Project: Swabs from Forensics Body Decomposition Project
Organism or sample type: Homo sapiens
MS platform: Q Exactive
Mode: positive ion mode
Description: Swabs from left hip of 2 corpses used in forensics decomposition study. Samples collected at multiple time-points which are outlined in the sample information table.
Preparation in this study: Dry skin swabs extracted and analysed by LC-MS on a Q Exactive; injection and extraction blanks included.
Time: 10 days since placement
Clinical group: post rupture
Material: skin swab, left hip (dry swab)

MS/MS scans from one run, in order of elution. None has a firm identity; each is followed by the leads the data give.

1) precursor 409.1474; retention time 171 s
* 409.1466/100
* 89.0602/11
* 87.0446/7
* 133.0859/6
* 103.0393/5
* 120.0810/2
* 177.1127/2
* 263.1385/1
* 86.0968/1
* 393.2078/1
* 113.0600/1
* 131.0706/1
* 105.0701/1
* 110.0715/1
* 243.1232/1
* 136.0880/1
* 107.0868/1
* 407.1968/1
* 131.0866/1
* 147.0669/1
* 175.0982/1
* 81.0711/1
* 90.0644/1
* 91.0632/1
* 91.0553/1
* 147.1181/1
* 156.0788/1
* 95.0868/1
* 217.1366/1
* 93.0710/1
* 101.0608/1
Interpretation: Small ions: 131.0866 C10H11+, 120.0810 C8H10N+, 105.0701 C8H9+, 103.0393 C4H7O3+, 91.0553 C7H7+, 89.0602 C4H9O2+, 87.0446 C4H7O2+, 86.0968 C5H12N+. Commonly read as 120.0810 (phenylalanine immonium), 89.0602 (polyethylene glycol unit), though other structures fit. Formula: undetermined. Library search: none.

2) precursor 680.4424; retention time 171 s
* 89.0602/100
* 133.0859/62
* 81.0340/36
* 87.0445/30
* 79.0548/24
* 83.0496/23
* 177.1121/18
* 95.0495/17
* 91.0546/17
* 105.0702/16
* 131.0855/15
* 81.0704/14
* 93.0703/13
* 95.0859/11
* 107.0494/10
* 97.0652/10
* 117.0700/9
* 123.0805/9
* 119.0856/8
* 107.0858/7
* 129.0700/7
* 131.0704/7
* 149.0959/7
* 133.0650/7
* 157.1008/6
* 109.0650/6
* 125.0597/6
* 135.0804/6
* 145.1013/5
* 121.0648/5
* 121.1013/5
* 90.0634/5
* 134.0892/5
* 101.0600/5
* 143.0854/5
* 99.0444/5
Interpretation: Small ions: 157.1008 C12H13+, 145.1013 C11H13+, 131.0855 C10H11+, 129.0700 C10H9+, 121.1013 C9H13+, 119.0856 C9H11+, 117.0700 C9H9+, 107.0858 C8H11+, 105.0702 C8H9+, 97.0652 C6H9O+, 95.0859 C7H11+, 95.0495 C6H7O+, 93.0703 C7H9+, 91.0546 C7H7+, 89.0602 C4H9O2+, 87.0445 C4H7O2+, 83.0496 C5H7O+, 81.0704 C6H9+, 81.0340 C5H5O+, 79.0548 C6H7+. Commonly read as 91.0546 (benzyl or tropylium), 89.0602 (polyethylene glycol unit), though other structures fit. Formula: undetermined. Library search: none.

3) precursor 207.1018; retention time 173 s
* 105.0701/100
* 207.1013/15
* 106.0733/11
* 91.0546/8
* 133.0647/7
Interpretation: Ion C12H15O3+, likely [M+H]+ of C12H14O3; structure open. Confidence 0.71.
Annotated peaks: 207.1013: C12H15O3+ (precursor); 133.0647: C9H9O+ (loss of C3H6O2); 105.0701: C8H9+ (loss of C4H6O3); 91.0546: C7H7+ (loss of C5H8O3)
Chance of each structure for C12H14O3 [M+H]+: ethyl 3-oxo-2-phenylbutanoate, CCOC(=O)C(C(C)=O)c1ccccc1 (12%); other (88%)

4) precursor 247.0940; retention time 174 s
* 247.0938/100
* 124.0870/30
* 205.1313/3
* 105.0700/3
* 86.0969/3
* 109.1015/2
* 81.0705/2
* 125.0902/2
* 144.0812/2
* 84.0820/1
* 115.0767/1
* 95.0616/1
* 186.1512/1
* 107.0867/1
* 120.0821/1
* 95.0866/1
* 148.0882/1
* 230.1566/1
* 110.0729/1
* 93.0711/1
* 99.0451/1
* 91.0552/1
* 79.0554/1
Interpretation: Small ions: 144.0812 C10H10N+, 109.1015 C8H13+, 105.0700 C8H9+, 86.0969 C5H12N+, 81.0705 C6H9+. Formula: undetermined. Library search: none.

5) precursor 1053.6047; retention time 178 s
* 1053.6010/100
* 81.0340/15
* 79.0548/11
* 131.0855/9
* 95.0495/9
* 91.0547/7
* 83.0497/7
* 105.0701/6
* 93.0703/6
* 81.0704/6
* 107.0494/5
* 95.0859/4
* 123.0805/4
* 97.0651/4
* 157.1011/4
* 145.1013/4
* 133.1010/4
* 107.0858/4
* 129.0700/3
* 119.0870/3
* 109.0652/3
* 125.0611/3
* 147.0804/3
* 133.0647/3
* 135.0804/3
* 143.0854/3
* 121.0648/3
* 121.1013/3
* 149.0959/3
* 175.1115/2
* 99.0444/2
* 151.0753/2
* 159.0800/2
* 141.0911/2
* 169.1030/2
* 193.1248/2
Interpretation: [M+Na]+ of C46H94O24; best candidate, uncertain: OCCOCCOCCOCCOCCOCCOCCOCCOCCOCCOCCOCCOCCOCCOCCOCCOCCOCCOCCOCCOCCOCCOCCO. This ion alone may not settle the call. Confidence 0.59.
Annotated peaks: 1053.6010: C46H94NaO24+ (precursor); 175.1115: C12H15O+; 159.0800: C11H11O+; 157.1011: C12H13+; 151.0753: C9H11O2+; 149.0959: C10H13O+; 147.0804: C10H11O+; 145.1013: C11H13+; 143.0854: C11H11+; 141.0911: C8H13O2+; 135.0804: C9H11O+; 133.0647: C9H9O+; 131.0855: C10H11+; 129.0700: C10H9+; 123.0805: C8H11O+; 121.1013: C9H13+; 121.0648: C8H9O+; 109.0652: C7H9O+; 107.0858: C8H11+; 107.0494: C7H7O+; 105.0701: C8H9+; 99.0444: C5H7O2+; 97.0651: C6H9O+; 95.0859: C7H11+; 95.0495: C6H7O+; 93.0703: C7H9+; 91.0547: C7H7+; 83.0497: C5H7O+; 81.0704: C6H9+; 81.0340: C5H5O+; 79.0548: C6H7+

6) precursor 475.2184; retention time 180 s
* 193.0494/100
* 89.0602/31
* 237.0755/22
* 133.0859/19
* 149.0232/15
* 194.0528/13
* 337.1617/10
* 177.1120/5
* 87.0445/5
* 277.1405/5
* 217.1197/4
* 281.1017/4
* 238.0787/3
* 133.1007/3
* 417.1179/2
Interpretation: Ion C22H35O11+, likely [M+H]+ of C22H34O11; structure open. Class: Benzene and substituted derivatives. Confidence 0.81.
Annotated peaks: 237.0755: C12H13O5+; 193.0494: C10H9O4+; 177.1120: C8H17O4+; 149.0232: C8H5O3+; 89.0602: C4H9O2+; 87.0445: C4H7O2+
Chance of each structure for C22H34O11 [M+H]+: O=C(OCCO)c1ccc(C(=O)OCCOCCOCCOCCOCCOCCO)cc1 (in silico) (9%); O=C(OCCOCCOCCO)c1ccc(C(=O)OCCOCCOCCOCCO)cc1 (in silico) (5%); other (86%)

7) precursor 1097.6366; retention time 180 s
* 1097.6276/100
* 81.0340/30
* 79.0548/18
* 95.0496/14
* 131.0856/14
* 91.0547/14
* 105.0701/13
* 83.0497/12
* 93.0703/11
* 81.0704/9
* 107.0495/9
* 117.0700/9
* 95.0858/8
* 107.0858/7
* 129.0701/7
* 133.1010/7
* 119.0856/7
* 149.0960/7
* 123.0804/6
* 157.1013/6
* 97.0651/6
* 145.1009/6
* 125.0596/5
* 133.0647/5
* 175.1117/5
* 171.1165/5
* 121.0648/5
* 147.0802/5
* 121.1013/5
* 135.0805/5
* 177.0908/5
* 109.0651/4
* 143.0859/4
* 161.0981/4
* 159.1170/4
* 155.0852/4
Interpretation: Small ions: 171.1165 C13H15+, 159.1170 C12H15+, 157.1013 C12H13+, 155.0852 C12H11+, 145.1009 C11H13+, 143.0859 C11H11+, 131.0856 C10H11+, 129.0701 C10H9+, 121.1013 C9H13+, 119.0856 C9H11+, 117.0700 C9H9+, 107.0858 C8H11+, 107.0495 C7H7O+, 105.0701 C8H9+, 97.0651 C6H9O+, 95.0858 C7H11+, 95.0496 C6H7O+, 93.0703 C7H9+, 91.0547 C7H7+, 83.0497 C5H7O+, 81.0704 C6H9+, 81.0340 C5H5O+, 79.0548 C6H7+. Commonly read as 91.0547 (benzyl or tropylium), though other structures fit. Formula: undetermined. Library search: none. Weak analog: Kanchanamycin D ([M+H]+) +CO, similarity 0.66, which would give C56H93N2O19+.

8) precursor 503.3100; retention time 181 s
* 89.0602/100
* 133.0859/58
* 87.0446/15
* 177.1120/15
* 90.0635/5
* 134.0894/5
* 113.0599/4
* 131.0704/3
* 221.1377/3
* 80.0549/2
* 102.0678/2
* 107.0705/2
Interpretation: Small ions: 89.0602 C4H9O2+, 87.0446 C4H7O2+. Commonly read as 89.0602 (polyethylene glycol unit), though other structures fit. Formula candidates: C28H43N2O6+, score 0.29. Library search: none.

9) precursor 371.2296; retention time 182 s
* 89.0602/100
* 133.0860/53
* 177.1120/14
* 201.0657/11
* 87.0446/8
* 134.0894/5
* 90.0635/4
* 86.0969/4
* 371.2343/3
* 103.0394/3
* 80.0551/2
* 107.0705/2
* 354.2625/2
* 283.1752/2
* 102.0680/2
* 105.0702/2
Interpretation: Likely Octaethylene glycol, OCCOCCOCCOCCOCCOCCOCCOCCO (C16H34O9, [M+H]+). Class: Organooxygen compounds. Confidence 0.74.
Annotated peaks: 177.1120: C8H17O4+ (loss of C8H18O5); 89.0602: C4H9O2+; 87.0446: C4H7O2+
Chance of each structure for C16H34O9 [M+H]+: Octaethylene glycol, OCCOCCOCCOCCOCCOCCOCCOCCO (74%); other (26%)

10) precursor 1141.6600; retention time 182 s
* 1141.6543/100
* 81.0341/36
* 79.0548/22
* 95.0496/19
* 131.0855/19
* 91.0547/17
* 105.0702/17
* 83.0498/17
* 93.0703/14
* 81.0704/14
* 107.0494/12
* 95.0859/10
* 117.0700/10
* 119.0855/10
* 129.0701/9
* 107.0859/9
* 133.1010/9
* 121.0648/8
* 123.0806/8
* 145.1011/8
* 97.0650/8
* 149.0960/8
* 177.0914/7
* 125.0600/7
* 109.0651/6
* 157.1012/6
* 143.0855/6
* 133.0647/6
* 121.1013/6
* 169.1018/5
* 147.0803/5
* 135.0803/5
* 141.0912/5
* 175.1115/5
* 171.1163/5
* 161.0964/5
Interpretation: [M+Na]+ of C50H102O26; best candidate, uncertain: OCCOCCOCCOCCOCCOCCOCCOCCOCCOCCOCCOCCOCCOCCOCCOCCOCCOCCOCCOCCOCCOCCOCCOCCOCCO. This ion alone may not settle the call. Confidence 0.57.
Annotated peaks: 1141.6543: C50H102NaO26+ (precursor); 177.0914: C11H13O2+; 175.1115: C12H15O+; 171.1163: C13H15+; 169.1018: C13H13+; 161.0964: C11H13O+; 157.1012: C12H13+; 149.0960: C10H13O+; 147.0803: C10H11O+; 145.1011: C11H13+; 143.0855: C11H11+; 141.0912: C8H13O2+; 135.0803: C9H11O+; 133.0647: C9H9O+; 131.0855: C10H11+; 129.0701: C10H9+; 125.0600: C7H9O2+; 123.0806: C8H11O+; 121.1013: C9H13+; 121.0648: C8H9O+; 119.0855: C9H11+; 117.0700: C9H9+; 109.0651: C7H9O+; 107.0859: C8H11+; 107.0494: C7H7O+; 105.0702: C8H9+; 97.0650: C6H9O+; 95.0859: C7H11+; 95.0496: C6H7O+; 93.0703: C7H9+; 91.0547: C7H7+; 83.0498: C5H7O+; 81.0704: C6H9+; 81.0341: C5H5O+; 79.0548: C6H7+

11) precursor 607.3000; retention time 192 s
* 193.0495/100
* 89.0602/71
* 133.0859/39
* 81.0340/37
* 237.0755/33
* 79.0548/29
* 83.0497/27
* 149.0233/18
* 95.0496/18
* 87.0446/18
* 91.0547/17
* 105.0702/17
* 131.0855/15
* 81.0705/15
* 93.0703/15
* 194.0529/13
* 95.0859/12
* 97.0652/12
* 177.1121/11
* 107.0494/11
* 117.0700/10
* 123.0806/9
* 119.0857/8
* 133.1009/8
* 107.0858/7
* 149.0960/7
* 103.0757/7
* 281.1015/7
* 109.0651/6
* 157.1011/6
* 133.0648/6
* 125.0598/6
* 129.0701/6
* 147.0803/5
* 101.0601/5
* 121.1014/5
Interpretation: Small ions: 157.1011 C12H13+, 131.0855 C10H11+, 129.0701 C10H9+, 121.1014 C9H13+, 119.0857 C9H11+, 117.0700 C9H9+, 107.0858 C8H11+, 105.0702 C8H9+, 103.0757 C5H11O2+, 101.0601 C5H9O2+, 97.0652 C6H9O+, 95.0859 C7H11+, 95.0496 C6H7O+, 93.0703 C7H9+, 91.0547 C7H7+, 89.0602 C4H9O2+, 87.0446 C4H7O2+, 83.0497 C5H7O+, 81.0705 C6H9+, 81.0340 C5H5O+, 79.0548 C6H7+. Commonly read as 91.0547 (benzyl or tropylium), 89.0602 (polyethylene glycol unit), though other structures fit. Formula: undetermined. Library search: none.

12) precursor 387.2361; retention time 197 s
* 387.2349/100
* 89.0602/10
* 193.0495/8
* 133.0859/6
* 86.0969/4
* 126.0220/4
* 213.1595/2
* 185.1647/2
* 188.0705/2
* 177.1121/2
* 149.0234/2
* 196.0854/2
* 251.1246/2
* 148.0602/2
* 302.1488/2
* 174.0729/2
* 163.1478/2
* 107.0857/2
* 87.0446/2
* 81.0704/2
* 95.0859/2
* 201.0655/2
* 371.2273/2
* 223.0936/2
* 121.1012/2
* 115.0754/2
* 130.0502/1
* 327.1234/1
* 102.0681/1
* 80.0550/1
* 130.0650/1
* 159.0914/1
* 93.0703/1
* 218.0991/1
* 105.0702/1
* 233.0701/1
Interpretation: Small ions: 163.1478 C12H19+, 159.0914 C10H11N2+, 130.0650 C9H8N+, 130.0502 C5H8NO3+, 121.1012 C9H13+, 107.0857 C8H11+, 105.0702 C8H9+, 95.0859 C7H11+, 93.0703 C7H9+, 89.0602 C4H9O2+, 87.0446 C4H7O2+, 86.0969 C5H12N+, 81.0704 C6H9+. Commonly read as 89.0602 (polyethylene glycol unit), 86.0969 (leucine or isoleucine immonium), though other structures fit. Formula: undetermined. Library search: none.

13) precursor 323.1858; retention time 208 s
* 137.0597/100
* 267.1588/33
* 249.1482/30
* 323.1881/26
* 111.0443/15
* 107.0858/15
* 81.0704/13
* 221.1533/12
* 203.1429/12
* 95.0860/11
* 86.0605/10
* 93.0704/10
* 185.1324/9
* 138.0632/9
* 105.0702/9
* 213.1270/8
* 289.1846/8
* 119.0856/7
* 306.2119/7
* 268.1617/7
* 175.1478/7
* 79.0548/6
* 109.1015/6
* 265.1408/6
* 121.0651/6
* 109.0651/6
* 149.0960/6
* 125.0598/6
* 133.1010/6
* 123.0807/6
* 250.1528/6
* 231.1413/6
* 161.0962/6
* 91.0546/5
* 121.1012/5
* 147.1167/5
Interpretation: Ion C18H27O5+, likely [M+H]+ of C18H26O5; structure open. Confidence 0.85.
Annotated peaks: 323.1881: C18H27O5+ (precursor); 267.1588: C15H23O4+ (loss of C3H4O); 249.1482: C15H21O3+ (loss of C3H6O2); 221.1533: C14H21O2+ (loss of C4H6O3); 213.1270: C15H17O+ (loss of C3H10O4); 203.1429: C14H19O+ (loss of C4H8O4); 185.1324: C14H17+ (loss of C4H10O5); 175.1478: C13H19+ (loss of C5H8O5); 161.0962: C11H13O+ (loss of C7H14O4); 149.0960: C10H13O+ (loss of C8H14O4); 147.1167: C11H15+ (loss of C7H12O5); 137.0597: C8H9O2+ (loss of C10H18O3); 125.0598: C7H9O2+ (loss of C11H18O3); 123.0807: C8H11O+; 121.1012: C9H13+; 121.0651: C8H9O+; 119.0856: C9H11+; 111.0443: C6H7O2+; 109.1015: C8H13+; 109.0651: C7H9O+; 107.0858: C8H11+; 105.0702: C8H9+; 95.0860: C7H11+; 93.0704: C7H9+; 91.0546: C7H7+; 81.0704: C6H9+; 79.0548: C6H7+

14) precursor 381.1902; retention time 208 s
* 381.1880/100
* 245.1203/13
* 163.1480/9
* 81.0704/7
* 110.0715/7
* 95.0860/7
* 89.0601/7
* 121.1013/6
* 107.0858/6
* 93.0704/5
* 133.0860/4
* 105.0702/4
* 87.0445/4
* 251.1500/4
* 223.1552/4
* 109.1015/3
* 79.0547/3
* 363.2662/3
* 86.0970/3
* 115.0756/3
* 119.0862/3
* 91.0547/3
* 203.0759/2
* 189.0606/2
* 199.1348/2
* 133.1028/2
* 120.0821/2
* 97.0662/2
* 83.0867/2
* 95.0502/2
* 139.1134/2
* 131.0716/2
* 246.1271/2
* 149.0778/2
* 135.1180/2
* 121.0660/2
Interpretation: Small ions: 163.1480 C12H19+, 135.1180 C10H15+, 121.1013 C9H13+, 119.0862 C9H11+, 109.1015 C8H13+, 107.0858 C8H11+, 105.0702 C8H9+, 95.0860 C7H11+, 95.0502 C6H7O+, 93.0704 C7H9+, 91.0547 C7H7+, 89.0601 C4H9O2+, 87.0445 C4H7O2+, 86.0970 C5H12N+, 81.0704 C6H9+, 79.0547 C6H7+. Commonly read as 91.0547 (benzyl or tropylium), 89.0601 (polyethylene glycol unit), 86.0970 (leucine or isoleucine immonium), though other structures fit. Formula: undetermined. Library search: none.

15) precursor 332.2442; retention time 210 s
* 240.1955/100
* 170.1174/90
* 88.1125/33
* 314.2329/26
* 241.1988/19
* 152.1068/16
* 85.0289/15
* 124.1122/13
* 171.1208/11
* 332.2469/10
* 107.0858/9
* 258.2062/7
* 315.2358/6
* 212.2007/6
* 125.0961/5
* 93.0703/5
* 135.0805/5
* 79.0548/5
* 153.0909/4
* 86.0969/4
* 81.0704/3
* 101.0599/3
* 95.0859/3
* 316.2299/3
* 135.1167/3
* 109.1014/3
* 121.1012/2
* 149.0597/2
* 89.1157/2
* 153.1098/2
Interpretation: Formula candidates: C17H34NO5+, score 0.79. If right, neutral C17H33NO5, [M+H]+. Under C17H34NO5+: fragment formulas: 314.2329 C17H32NO4+, 258.2062 C14H28NO3+, 240.1955 C14H26NO2+, 212.2007 C13H26NO+, 170.1174 C9H16NO2+, 153.0909 C9H13O2+, 152.1068 C9H14NO+, 135.0805 C9H11O+, 125.0961 C8H13O+, 124.1122 C8H14N+, 107.0858 C8H11+, 93.0703 C7H9+, 88.1125 C5H14N+, 85.0289 C4H5O2+, 79.0548 C6H7+. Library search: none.

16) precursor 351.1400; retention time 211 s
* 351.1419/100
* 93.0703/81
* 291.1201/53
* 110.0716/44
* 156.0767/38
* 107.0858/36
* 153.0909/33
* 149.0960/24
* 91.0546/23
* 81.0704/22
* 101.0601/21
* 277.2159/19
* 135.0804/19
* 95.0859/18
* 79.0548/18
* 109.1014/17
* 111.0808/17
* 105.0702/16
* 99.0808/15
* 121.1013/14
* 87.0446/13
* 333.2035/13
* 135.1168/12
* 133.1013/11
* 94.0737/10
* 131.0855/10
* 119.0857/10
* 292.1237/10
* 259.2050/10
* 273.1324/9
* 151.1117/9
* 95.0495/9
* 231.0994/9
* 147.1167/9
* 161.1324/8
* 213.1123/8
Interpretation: Ion C16H24NaO7+, likely [M+Na]+ of C16H24O7; structure open. A better scan would help confirm this. Confidence 0.80.
Annotated peaks: 351.1419: C16H24NaO7+ (precursor); 291.1201: C14H20NaO5+ (loss of C2H4O2); 231.0994: C12H16NaO3+ (loss of C4H8O4); 213.1123: C11H17O4+ (loss of C5H7NaO3); 161.1324: C12H17+ (loss of C4H7NaO7); 153.0909: C9H13O2+ (loss of C7H11NaO5); 151.1117: C10H15O+; 149.0960: C10H13O+; 147.1167: C11H15+; 135.1168: C10H15+; 135.0804: C9H11O+; 131.0855: C10H11+; 121.1013: C9H13+; 119.0857: C9H11+; 111.0808: C7H11O+; 109.1014: C8H13+; 107.0858: C8H11+; 105.0702: C8H9+; 101.0601: C5H9O2+; 99.0808: C6H11O+; 95.0859: C7H11+; 95.0495: C6H7O+; 93.0703: C7H9+; 91.0546: C7H7+; 87.0446: C4H7O2+; 81.0704: C6H9+; 79.0548: C6H7+
